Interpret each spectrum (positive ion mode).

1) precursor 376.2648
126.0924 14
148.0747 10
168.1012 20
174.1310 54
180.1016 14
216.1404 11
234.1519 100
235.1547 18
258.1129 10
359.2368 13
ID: Ion formula probably C21H34N3O3+. This scan alone may not settle the call. Some main peaks are unassigned, so the spectrum may be mixed. Elutes at 282 s.

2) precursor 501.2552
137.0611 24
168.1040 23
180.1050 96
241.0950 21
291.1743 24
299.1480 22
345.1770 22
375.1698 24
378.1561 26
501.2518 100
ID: Fragments with one fitting formula: 168.1040 C9H14NO2+. No confident formula. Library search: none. Elutes at 338 s.

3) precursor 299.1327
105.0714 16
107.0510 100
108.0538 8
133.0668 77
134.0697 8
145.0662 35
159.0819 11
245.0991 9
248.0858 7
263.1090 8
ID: Likely Enterolactone, O=C1OCC(Cc2cccc(O)c2)C1Cc1cccc(O)c1 (C18H18O4, [M+H]+). Some main peaks are unassigned, so the spectrum may be mixed. Elutes at 362 s.

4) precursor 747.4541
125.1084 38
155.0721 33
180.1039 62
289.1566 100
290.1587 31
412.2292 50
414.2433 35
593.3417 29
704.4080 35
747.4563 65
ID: Fragments with one fitting formula: 125.1084 C7H13N2+. No confident formula. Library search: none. Elutes at 307 s.

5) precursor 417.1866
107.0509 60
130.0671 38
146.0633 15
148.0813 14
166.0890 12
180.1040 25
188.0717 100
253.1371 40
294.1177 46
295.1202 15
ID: C25H25N2O4+; most likely C25H24N2O4 as [M+H]+. No structure assigned. This scan alone may not settle the call. Elutes at 301 s.
Peaks:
  m/z 188.0717 C11H10NO2+
  m/z 180.1040 C10H14NO2+
  m/z 107.0509 C7H7O+

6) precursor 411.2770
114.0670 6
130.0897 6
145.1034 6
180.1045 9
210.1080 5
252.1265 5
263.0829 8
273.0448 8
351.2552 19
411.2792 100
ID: Losses from the precursor: C2H4O2 to 351.2552. No confident formula. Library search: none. Elutes at 347 s.

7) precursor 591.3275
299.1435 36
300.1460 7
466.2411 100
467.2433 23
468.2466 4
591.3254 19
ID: Ion formula probably C29H48N2NaO9+. This ion alone may not settle the call. Elutes at 365 s.

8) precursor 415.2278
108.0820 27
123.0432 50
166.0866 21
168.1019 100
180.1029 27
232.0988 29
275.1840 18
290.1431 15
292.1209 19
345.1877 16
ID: Ion formula probably C23H31N2O5+. This scan alone may not settle the call. Elutes at 352 s.
Peaks:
  m/z 292.1209 C15H18NO5+
  m/z 232.0988 C13H14NO3+
  m/z 180.1029 C10H14NO2+
  m/z 168.1019 C9H14NO2+
  m/z 166.0866 C9H12NO2+
  m/z 123.0432 C7H7O2+
  m/z 108.0820 C7H10N+

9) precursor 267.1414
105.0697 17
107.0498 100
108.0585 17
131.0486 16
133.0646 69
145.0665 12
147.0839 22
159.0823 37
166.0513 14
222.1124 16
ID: Ion formula probably C18H19O2+. This scan alone may not settle the call. Elutes at 310 s.
Peaks:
  m/z 159.0823 C11H11O+
  m/z 145.0665 C10H9O+
  m/z 133.0646 C9H9O+
  m/z 131.0486 C9H7O+
  m/z 107.0498 C7H7O+
  m/z 105.0697 C8H9+

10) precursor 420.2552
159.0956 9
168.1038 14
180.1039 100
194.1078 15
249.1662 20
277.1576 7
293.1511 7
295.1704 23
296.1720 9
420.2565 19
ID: Ion formula probably C22H34N3O5+. This scan alone may not settle the call. Elutes at 282 s.
Peaks:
  m/z 295.1704 C20H23O2+
  m/z 293.1511 C15H21N2O4+
  m/z 249.1662 C19H21+
  m/z 180.1039 C10H14NO2+
  m/z 168.1038 C9H14NO2+

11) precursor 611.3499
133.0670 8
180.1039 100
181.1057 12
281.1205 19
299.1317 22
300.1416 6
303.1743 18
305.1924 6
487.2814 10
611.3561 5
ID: Ion formula probably C33H47N4O7+. This ion alone may not settle the call. Elutes at 360 s.
Peaks:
  m/z 305.1924 C22H25O+
  m/z 303.1743 C22H23O+
  m/z 300.1416 C21H18NO+
  m/z 299.1317 C19H15N4+
  m/z 180.1039 C10H14NO2+

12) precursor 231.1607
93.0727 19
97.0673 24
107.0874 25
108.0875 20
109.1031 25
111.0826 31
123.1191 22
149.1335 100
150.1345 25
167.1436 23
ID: Composition C12H23O4+; not identified further. Some main peaks are unassigned, so the spectrum may be mixed. Elutes at 377 s.

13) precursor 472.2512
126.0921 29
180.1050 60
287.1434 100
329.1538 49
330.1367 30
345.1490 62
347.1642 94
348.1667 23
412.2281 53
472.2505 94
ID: Losses from the precursor: C2H4O2 to 412.2281. No confident formula. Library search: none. Elutes at 347 s.

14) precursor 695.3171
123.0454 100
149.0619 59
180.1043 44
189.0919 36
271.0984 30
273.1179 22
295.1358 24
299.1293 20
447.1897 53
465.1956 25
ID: Fragments with one fitting formula: 123.0454 C7H7O2+. No confident formula. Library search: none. Elutes at 311 s.

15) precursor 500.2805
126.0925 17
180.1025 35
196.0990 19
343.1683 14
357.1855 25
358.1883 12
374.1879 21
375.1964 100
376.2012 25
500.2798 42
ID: No confident formula. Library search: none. Elutes at 303 s.

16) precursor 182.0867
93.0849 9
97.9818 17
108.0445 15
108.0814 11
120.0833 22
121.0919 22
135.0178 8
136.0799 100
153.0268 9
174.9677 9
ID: Losses from the precursor: CH2O2 to 136.0799. Fragments with one fitting formula: 108.0814 C7H10N+. Formula candidates: C6H16NO3S+ 0.41. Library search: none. Elutes at 284 s.

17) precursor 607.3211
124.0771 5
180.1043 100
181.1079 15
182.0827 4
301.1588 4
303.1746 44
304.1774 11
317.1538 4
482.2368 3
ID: C33H43N4O7+; most likely C33H42N4O7 as [M+H]+. No structure assigned. Some main peaks are unassigned, so the spectrum may be mixed. Elutes at 347 s.

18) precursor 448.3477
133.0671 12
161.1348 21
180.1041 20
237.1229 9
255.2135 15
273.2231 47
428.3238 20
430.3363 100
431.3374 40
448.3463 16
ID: Composition C27H46NO4+; not identified further. Likely class: Steroids and steroid derivatives. This scan alone may not settle the call. Elutes at 311 s.
Peaks:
  m/z 448.3463 C27H46NO4+ precursor
  m/z 430.3363 C27H44NO3+ (H2O lost)
  m/z 273.2231 C19H29O+
  m/z 255.2135 C19H27+
  m/z 180.1041 C10H14NO2+

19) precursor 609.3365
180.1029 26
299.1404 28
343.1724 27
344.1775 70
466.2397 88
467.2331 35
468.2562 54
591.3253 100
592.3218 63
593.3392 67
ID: C33H45N4O7+; most likely C33H44N4O7 as [M+H]+. No structure assigned. Elutes at 313 s.
Candidates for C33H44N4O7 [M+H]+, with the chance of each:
  C=CC1=C(C)C(Cc2[nH]c(Cc3[nH]c(CC4NC(=O)C(C)C4CCO)c(C)c3CCC(=O)O)c(CCC(=O)O)c2C)NC1=O: 7%
  CCC1=C(C)C(O)(Cc2[nH]c(Cc3[nH]c(CC4NC(=O)C(C)=C4CC)c(C)c3CCC(=O)O)c(CCC(=O)O)c2C)NC1=O: 4%
  none of these: 89%
Peaks:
  m/z 468.2562 C31H34NO3+
  m/z 466.2397 C31H32NO3+
  m/z 344.1775 C22H22N3O+
  m/z 343.1724 C24H23O2+
  m/z 299.1404 C17H19N2O3+
  m/z 180.1029 C10H14NO2+

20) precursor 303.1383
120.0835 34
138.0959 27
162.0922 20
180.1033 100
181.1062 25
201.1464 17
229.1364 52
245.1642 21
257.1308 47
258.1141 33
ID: Composition C16H19N2O4+; not identified further. This scan alone may not settle the call. Elutes at 294 s.

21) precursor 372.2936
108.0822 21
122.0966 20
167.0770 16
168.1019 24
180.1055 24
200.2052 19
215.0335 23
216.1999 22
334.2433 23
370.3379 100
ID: Fragments with one fitting formula: 108.0822 C7H10N+. No confident formula. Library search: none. Elutes at 358 s.

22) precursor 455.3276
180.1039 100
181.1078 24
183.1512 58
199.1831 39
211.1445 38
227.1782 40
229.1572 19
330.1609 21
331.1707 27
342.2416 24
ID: C23H43N4O5+; most likely C23H42N4O5 as [M+H]+. No structure assigned. Likely class: Polypeptides. This scan alone may not settle the call. Elutes at 277 s.
Candidates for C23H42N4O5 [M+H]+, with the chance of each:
  CC(C)CC(N)C(=O)NC(CC(C)C)C(=O)N1CCCC1C(=O)NC(CC(C)C)C(=O)O: 7%
  CCC(C)C(N)C(=O)NC(C(=O)N1CCCC1C(=O)NC(C(=O)O)C(C)CC)C(C)CC (in silico): 5%
  CCC(C)C(N)C(=O)NC(CC(C)C)C(=O)N1CCCC1C(=O)NC(C(=O)O)C(C)CC (in silico): 3%
  none of these: 85%
Peaks:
  m/z 227.1782 C17H23+
  m/z 211.1445 C11H19N2O2+
  m/z 183.1512 C10H19N2O+
  m/z 180.1039 C10H14NO2+

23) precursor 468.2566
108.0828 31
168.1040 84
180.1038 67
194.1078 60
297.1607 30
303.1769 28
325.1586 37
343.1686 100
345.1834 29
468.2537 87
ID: No confident formula. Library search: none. Elutes at 315 s.

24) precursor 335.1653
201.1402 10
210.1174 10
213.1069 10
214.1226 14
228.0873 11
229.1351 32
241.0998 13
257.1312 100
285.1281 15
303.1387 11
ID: C17H23N2O5+; most likely C17H22N2O5 as [M+H]+. No structure assigned. Elutes at 295 s.
Peaks:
  m/z 257.1312 C15H17N2O2+ (C2H6O3 lost)
  m/z 241.0998 C14H13N2O2+ (C3H10O3 lost)
  m/z 229.1351 C14H17N2O+
  m/z 228.0873 C10H14NO5+
  m/z 214.1226 C14H16NO+
  m/z 201.1402 C13H17N2+

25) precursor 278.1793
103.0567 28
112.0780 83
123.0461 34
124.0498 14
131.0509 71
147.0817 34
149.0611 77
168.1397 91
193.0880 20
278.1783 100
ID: C16H24NO3+; most likely C16H23NO3 as [M+H]+. No structure assigned. Elutes at 340 s.
Candidates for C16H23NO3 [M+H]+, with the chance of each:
  O=C(CCCCc1ccc(O)c(O)c1)N1CCCCC1: 44%
  none of these: 56%
Peaks:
  m/z 278.1783 C16H24NO3+ precursor
  m/z 193.0880 C11H13O3+ (C5H11N lost)
  m/z 168.1397 C10H18NO+
  m/z 149.0611 C9H9O2+
  m/z 147.0817 C10H11O+
  m/z 131.0509 C9H7O+

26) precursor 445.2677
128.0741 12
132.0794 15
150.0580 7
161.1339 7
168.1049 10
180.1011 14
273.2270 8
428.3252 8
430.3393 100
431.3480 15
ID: Fragments with one fitting formula: 161.1339 C12H17+. No confident formula. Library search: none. Elutes at 318 s.

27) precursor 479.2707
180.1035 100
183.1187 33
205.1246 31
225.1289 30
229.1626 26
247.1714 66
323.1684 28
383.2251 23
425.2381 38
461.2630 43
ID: C26H39O8+; most likely C26H38O8 as [M+H]+. No structure assigned. Elutes at 335 s.
Candidates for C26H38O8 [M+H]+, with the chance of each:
  C=C1CC2C(C)(CCC(=O)O)C(C(C)(C)O)CCC2(C)C2C(=O)OC(C)(C(=O)OC)C(=O)C12C: 18%
  C=C1CC2C(C)(CCC(=O)O)C(C(C)(C)O)CCC2(C)C2(C(=O)OC)C(=O)C(C)(O)C(=O)C12C: 4%
  none of these: 78%
Peaks:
  m/z 383.2251 C24H31O4+ (C2H8O4 lost)
  m/z 323.1684 C14H27O8+
  m/z 247.1714 C16H23O2+
  m/z 225.1289 C16H17O+
  m/z 205.1246 C13H17O2+
  m/z 183.1187 C14H15+

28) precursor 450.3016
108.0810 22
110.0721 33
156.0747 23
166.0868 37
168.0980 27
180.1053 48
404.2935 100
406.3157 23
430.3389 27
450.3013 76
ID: Losses from the precursor: CH2O2 to 404.2935. Fragments with one fitting formula: 108.0810 C7H10N+. No confident formula. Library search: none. Elutes at 350 s.

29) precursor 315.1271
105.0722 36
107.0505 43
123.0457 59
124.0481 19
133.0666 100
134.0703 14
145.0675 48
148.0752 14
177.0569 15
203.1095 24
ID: Ion formula probably C18H19O5+. This scan alone may not settle the call. Elutes at 301 s.
Candidates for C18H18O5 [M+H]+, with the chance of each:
  5-Hydroxyenterolactone, O=C1OCC(Cc2cccc(O)c2)C1Cc1cc(O)cc(O)c1: 13%
  6-Hydroxyenterolactone, O=C1OCC(Cc2cccc(O)c2)C1Cc1cc(O)ccc1O: 7%
  2-Hydroxyenterolactone, O=C1OCC(Cc2cccc(O)c2)C1Cc1cccc(O)c1O: 3%
  none of these: 77%
Peaks:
  m/z 133.0666 C9H9O+
  m/z 123.0457 C7H7O2+
  m/z 107.0505 C7H7O+

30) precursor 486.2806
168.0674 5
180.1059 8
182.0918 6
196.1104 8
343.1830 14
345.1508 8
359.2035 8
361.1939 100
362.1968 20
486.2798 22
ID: Formula candidates: C27H40N3O3S+ 0.24. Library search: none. Elutes at 299 s.

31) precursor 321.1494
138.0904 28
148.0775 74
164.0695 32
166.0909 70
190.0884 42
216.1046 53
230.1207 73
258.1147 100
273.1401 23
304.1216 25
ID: Losses from the precursor: NH3 to 304.1216. No confident formula. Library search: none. Elutes at 293 s.

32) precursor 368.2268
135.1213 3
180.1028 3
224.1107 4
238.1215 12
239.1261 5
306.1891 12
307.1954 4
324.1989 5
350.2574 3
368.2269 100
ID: No confident formula. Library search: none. Elutes at 354 s.

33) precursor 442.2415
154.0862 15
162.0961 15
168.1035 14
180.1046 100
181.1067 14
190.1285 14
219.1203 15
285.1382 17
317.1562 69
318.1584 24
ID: No confident formula. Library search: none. Elutes at 290 s.

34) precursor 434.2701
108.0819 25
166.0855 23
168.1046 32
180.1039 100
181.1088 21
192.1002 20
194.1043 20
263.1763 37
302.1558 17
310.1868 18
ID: Composition C23H36N3O5+; not identified further. This scan alone may not settle the call. Elutes at 311 s.
Peaks:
  m/z 302.1558 C21H20NO+
  m/z 263.1763 C15H23N2O2+
  m/z 194.1043 C7H16NO5+
  m/z 180.1039 C10H14NO2+
  m/z 166.0855 C9H12NO2+
  m/z 108.0819 C7H10N+

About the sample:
Organisms in the study include: Homo sapiens, Rattus norvegicus
Mass spectrometer: maXis
Preparation in this study: Stool extracts, C18 reversed-phase UHPLC, Bruker maXis Impact QTOF, positive polarity LC-MS/MS.
Sample: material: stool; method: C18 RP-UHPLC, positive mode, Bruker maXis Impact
Study: Global Stool Dataset - C18-LC-MS/MS Positive polarity
